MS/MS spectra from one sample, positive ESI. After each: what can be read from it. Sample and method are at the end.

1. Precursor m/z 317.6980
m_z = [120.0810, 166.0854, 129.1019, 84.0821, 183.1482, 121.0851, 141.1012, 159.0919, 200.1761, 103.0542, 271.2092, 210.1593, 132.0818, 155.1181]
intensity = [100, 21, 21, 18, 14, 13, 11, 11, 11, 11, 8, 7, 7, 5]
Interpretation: By mass alone: 103.0542 C8H7+. No confident formula. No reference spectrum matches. Observed at 3.5 min.

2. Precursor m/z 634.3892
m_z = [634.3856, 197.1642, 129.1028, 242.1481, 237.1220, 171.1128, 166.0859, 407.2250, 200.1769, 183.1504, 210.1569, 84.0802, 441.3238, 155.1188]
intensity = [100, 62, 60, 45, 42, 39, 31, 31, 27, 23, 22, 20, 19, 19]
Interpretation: By mass alone: 129.1028 C6H13N2O+, 84.0802 C5H10N+. No confident formula. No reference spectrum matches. Observed at 3.5 min.

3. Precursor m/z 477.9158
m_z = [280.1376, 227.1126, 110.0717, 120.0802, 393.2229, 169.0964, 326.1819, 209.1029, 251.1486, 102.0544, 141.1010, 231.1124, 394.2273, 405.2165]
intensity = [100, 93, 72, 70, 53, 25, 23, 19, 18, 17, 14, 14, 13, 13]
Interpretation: By mass alone: 120.0802 C8H10N+, 102.0544 C4H8NO2+. No confident formula. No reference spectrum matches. Observed at 3.6 min.

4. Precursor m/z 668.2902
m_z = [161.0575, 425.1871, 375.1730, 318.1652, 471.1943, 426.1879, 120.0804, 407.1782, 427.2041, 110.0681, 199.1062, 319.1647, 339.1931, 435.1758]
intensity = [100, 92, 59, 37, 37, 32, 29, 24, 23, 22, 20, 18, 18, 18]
ion = ["", "", "", "", "", "", "", "C17H29NO10+•", "", "", "", "", "C22H27O3+", "C18H29NO11+•"]
Interpretation: Ion formula probably C32H46NO14+. Confidence 0.61. Observed at 3.6 min.

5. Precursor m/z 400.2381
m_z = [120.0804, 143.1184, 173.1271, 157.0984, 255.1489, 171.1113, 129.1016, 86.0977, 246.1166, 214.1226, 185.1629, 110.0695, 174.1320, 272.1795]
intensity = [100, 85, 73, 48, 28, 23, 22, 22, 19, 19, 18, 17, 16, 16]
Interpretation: By mass alone: 143.1184 C7H15N2O+, 120.0804 C8H10N+. No confident formula. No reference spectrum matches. Observed at 3.6 min.

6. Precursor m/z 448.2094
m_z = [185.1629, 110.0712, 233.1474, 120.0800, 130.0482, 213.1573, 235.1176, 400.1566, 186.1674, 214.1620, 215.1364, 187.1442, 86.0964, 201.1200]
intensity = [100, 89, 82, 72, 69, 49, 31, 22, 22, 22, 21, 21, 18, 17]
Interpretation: By mass alone: 86.0964 C5H12N+. No confident formula. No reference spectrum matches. Observed at 3.6 min.

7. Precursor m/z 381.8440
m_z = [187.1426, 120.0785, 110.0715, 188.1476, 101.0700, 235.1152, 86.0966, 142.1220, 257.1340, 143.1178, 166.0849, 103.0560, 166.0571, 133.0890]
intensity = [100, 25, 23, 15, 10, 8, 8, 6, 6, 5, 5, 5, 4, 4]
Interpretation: By mass alone: 101.0700 C4H9N2O+, 86.0966 C5H12N+. No confident formula. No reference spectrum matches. Observed at 3.7 min.

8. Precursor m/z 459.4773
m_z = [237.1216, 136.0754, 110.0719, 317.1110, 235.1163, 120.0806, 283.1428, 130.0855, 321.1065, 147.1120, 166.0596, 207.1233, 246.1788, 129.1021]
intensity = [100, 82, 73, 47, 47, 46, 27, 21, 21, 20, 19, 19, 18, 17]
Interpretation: By mass alone: 147.1120 C6H15N2O2+, 120.0806 C8H10N+. No confident formula. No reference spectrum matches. Observed at 3.7 min.

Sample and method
Listed for the study as a whole: Homo sapiens, Bacteria
MS platform: Orbitrap Fusion
Preparation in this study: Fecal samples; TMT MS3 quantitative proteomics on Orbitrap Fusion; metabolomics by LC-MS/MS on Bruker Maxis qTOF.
Dataset: UC Severity Multiomics MSV000082094
